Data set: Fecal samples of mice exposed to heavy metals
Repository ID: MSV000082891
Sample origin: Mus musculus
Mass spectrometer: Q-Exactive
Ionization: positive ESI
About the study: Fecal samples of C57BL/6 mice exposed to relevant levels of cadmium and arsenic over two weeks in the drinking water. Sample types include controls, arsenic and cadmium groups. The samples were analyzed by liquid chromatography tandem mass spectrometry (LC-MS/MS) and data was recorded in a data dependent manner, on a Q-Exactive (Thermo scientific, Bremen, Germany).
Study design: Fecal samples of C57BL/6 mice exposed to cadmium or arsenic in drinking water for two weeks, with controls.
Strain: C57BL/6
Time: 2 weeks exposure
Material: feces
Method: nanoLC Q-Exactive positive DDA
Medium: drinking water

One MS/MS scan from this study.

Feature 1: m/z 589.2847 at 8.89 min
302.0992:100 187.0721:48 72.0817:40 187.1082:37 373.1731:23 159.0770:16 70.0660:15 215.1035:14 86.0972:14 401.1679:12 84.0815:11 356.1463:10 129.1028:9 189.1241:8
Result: Likely formula C24H40N6O11 ([M+H]+, ion C24H41N6O11+). Class: Carboxylic acids and derivatives. This scan alone may not settle the call. Confidence 0.89.
